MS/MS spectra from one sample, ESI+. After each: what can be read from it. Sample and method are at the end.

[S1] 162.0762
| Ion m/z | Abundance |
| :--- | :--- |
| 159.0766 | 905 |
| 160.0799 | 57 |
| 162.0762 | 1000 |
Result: Best ion formula, uncertain: C6H12NO4+.

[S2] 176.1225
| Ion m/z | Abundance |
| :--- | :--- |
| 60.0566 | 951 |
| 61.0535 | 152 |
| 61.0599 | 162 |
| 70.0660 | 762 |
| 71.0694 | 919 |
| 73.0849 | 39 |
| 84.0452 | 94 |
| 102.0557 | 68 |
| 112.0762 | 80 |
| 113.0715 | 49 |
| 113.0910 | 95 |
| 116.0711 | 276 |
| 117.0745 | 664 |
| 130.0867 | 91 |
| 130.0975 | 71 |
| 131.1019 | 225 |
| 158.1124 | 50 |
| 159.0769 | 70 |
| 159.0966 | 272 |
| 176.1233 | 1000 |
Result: The ion is C6H15N4O2+. The selected precursor is its M+1 isotope peak.

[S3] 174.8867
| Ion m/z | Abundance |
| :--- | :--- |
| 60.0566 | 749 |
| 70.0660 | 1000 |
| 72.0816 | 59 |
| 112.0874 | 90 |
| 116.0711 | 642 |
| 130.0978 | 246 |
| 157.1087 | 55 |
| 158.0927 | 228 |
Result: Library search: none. Formula: undetermined.

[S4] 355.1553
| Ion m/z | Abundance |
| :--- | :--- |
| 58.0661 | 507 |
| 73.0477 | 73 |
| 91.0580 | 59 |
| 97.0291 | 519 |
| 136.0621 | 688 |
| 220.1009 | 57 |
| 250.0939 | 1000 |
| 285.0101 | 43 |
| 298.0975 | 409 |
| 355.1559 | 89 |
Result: Likely S-Adenosylmethioninamine, C[S+](CCCN)CC1OC(n2cnc3c(N)ncnc32)C(O)C1O (C14H23N6O3S, [M]+). Class: 5'-deoxyribonucleosides.
Peak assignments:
- 58.0661: C3H8N+
- 91.0580: C4H11S+
- 97.0291: C5H5O2+
- 136.0621: C5H6N5+ protonated adenine
- 220.1009: C9H18NO3S+
- 250.0939: C10H12N5O3+
- 298.0975: C11H16N5O3S+ loss of C3H7N
- 355.1559: C14H23N6O3S+ precursor
Candidates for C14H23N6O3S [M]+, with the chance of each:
- S-Adenosylmethioninamine, C[S+](CCCN)CC1OC(n2cnc3c(N)ncnc32)C(O)C1O: 82%
- something else: 18%

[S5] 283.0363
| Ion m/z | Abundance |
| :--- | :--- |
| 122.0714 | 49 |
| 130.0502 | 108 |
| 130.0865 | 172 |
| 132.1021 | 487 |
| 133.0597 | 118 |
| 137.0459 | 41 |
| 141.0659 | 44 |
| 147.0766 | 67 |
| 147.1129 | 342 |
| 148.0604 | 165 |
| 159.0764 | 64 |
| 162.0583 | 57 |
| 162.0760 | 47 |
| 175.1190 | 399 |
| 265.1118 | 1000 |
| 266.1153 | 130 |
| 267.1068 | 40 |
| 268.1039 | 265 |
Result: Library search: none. Formula: undetermined. By mass alone: 147.0766 C5H11N2O3+, 130.0502 C5H8NO3+.

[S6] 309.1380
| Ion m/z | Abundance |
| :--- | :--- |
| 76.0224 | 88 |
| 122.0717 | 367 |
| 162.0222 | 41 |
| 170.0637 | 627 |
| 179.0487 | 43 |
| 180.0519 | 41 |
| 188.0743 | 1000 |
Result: Likely Cc1ncc(C[n+]2c(CCO)sc(CCO)c2C)c(N)n1 (C14H21N4O2S, [M]+). Class: Diazines.
Peak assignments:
- 76.0224: C2H6NS+
- 122.0717: C6H8N3+
- 170.0637: C8H12NOS+
- 188.0743: C8H14NO2S+
Candidates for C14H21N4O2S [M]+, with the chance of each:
- Cc1ncc(C[n+]2c(CCO)sc(CCO)c2C)c(N)n1: 74%
- something else: 26%

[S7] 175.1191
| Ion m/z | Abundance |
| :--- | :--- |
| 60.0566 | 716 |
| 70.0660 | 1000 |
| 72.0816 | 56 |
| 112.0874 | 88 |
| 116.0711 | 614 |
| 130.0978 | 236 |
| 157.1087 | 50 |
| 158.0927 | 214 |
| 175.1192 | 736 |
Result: Tentatively Arginine, NC(N)=NCCCC(N)C(=O)O (C6H14N4O2, [M+H]+).
Peak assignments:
- 70.0660: C4H8N+
- 72.0816: C4H10N+
- 112.0874: C5H10N3+ loss of CH5NO2
- 116.0711: C5H10NO2+ loss of CH5N3
- 130.0978: C5H12N3O+ loss of CH3NO
- 157.1087: C6H13N4O+ loss of H2O
- 158.0927: C6H12N3O2+ loss of NH3
- 175.1192: C6H15N4O2+ precursor
Candidates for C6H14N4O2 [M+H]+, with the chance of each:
- Arginine, NC(N)=NCCCC(N)C(=O)O: 70%
- something else: 30%

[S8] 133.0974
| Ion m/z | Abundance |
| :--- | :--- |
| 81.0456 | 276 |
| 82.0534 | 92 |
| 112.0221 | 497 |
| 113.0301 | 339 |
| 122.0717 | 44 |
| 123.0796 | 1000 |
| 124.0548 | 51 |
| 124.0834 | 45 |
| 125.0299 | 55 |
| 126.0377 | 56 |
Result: Likely formula C5H12N2O2 ([M+H]+, ion C5H13N2O2+). Some main peaks are unassigned, so the spectrum may be mixed.
